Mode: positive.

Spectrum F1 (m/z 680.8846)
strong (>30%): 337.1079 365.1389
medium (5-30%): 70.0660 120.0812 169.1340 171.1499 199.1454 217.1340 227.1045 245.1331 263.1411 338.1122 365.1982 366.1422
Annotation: Fragments with one fitting formula: 120.0812 C8H10N+, 70.0660 C4H8N+. Eluted at 4.1 min.

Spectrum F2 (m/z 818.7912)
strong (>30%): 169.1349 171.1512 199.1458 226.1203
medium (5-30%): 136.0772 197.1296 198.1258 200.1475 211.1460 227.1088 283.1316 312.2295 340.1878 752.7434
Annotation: Fragments with one fitting formula: 169.1349 C9H17N2O+. Eluted at 3.8 min.

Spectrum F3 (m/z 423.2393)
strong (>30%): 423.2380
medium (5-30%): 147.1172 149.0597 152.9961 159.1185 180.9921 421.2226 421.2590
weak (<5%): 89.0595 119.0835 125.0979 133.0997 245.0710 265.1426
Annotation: Fragments with one fitting formula: 147.1172 C11H15+, 89.0595 C4H9O2+. Commonly read as 89.0595 (polyethylene glycol unit), though other structures fit. Eluted at 5.1 min.

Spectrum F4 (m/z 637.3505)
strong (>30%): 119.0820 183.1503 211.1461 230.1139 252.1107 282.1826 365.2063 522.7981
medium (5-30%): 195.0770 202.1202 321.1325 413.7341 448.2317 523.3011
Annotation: Fragments with one fitting formula: 119.0820 C4H11N2O2+. Eluted at 3.2 min.

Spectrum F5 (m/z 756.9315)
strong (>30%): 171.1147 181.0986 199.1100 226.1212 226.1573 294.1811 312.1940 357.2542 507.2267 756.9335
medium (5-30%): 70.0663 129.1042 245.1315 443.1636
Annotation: Fragments with one fitting formula: 70.0663 C4H8N+. Commonly read as 70.0663 (proline immonium), though other structures fit. Eluted at 4.4 min.

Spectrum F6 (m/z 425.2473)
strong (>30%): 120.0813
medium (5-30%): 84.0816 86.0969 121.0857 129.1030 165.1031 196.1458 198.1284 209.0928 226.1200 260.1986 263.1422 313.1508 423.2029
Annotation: Fragments with one fitting formula: 129.1030 C6H13N2O+, 120.0813 C8H10N+, 86.0969 C5H12N+, 84.0816 C5H10N+. Commonly read as 120.0813 (phenylalanine immonium), though other structures fit. Eluted at 3.2 min.

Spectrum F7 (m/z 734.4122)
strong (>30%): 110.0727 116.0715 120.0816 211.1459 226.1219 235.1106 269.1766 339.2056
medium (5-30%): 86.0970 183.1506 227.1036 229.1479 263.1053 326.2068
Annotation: Fragments with one fitting formula: 120.0816 C8H10N+, 116.0715 C5H10NO2+, 86.0970 C5H12N+. Commonly read as 120.0816 (phenylalanine immonium), 86.0970 (leucine or isoleucine immonium), though other structures fit. Eluted at 4.5 min.

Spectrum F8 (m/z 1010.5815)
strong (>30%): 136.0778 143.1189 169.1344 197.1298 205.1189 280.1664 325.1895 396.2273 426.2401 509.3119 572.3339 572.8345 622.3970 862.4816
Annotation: Fragments with one fitting formula: 169.1344 C9H17N2O+, 143.1189 C7H15N2O+. Eluted at 4.6 min.

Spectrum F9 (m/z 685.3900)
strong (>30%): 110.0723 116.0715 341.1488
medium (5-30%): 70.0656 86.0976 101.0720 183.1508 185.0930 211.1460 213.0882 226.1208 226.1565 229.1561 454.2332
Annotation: Fragments with one fitting formula: 116.0715 C5H10NO2+, 101.0720 C4H9N2O+, 86.0976 C5H12N+, 70.0656 C4H8N+. Commonly read as 86.0976 (leucine or isoleucine immonium), 70.0656 (proline immonium), though other structures fit. Eluted at 4.4 min.

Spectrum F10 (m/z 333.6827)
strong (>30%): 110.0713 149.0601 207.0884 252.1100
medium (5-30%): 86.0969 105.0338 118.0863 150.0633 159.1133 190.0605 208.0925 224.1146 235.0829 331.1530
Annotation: Fragments with one fitting formula: 118.0863 C5H12NO2+, 110.0713 C5H8N3+, 86.0969 C5H12N+. Commonly read as 110.0713 (histidine immonium), though other structures fit. Eluted at 2.7 min.

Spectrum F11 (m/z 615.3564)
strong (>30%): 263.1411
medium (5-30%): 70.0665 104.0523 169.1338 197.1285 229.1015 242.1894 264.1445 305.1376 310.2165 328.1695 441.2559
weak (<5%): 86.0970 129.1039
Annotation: Formula candidates: C36H47N4O5+ (82% of fragment height). Eluted at 3.9 min.

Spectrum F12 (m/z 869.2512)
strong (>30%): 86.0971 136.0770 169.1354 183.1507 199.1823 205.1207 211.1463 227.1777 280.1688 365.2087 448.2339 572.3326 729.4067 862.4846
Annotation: Fragments with one fitting formula: 136.0770 C8H10NO+, 86.0971 C5H12N+. Commonly read as 136.0770 (tyrosine immonium), 86.0971 (leucine or isoleucine immonium), though other structures fit. Eluted at 4.3 min.

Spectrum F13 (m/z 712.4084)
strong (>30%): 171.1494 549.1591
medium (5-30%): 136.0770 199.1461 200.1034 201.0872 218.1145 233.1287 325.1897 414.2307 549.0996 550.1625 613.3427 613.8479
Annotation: Fragments with one fitting formula: 136.0770 C8H10NO+. Eluted at 3.2 min.

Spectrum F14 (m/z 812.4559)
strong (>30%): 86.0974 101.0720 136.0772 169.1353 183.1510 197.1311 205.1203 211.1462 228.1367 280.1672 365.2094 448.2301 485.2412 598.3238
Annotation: Fragments with one fitting formula: 101.0720 C4H9N2O+, 86.0974 C5H12N+. Commonly read as 86.0974 (leucine or isoleucine immonium), though other structures fit. Eluted at 4.0 min.

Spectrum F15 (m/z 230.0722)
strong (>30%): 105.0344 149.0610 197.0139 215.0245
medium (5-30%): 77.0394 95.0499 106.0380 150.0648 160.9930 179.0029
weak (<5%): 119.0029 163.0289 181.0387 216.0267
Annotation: Fragments with one fitting formula: 77.0394 C6H5+. Eluted at 3.7 min.

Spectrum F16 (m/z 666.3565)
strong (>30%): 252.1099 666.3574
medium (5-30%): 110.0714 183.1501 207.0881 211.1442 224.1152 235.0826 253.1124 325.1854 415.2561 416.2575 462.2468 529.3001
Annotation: Likely formula C29H47N9O9 ([M+H]+, ion C29H48N9O9+). Class: Polypeptides. (p = 0.88). Eluted at 2.7 min.
Fragment ions: 110.0714: C5H8N3+ | 183.1501: C10H19N2O+ | 211.1442: C11H19N2O2+ | 224.1152: C9H14N5O2+ | 529.3001: C23H41N6O8+ | 666.3574: precursor
Ranked candidates for C29H47N9O9 [M+H]+: CCC(C)C(NC(=O)C1CCCN1C(=O)C(CC(N)=O)NC(=O)C(N)Cc1cnc[nH]1)C(=O)NC(CO)C(=O)NC(C(=O)O)C(C)C (in silico), p=0.08 | CC(C)CC(NC(=O)C1CCCN1C(=O)C(CC(N)=O)NC(=O)C(N)Cc1cnc[nH]1)C(=O)NC(CO)C(=O)NC(C(=O)O)C(C)C (in silico), p=0.05 | something else, p=0.87

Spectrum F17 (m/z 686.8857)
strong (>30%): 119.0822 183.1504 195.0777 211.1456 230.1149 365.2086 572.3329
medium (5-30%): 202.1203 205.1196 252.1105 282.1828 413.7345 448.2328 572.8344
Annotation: Not annotated. Eluted at 3.4 min.

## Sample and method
Source: Homo sapiens
Mass spectrometer: maXis
Preparation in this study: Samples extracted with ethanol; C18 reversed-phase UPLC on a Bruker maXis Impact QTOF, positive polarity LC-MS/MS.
Clinical group: healthy late preterm infant
Material: oral cavity swab
Method: C18 RP-UPLC maXis Impact positive mode
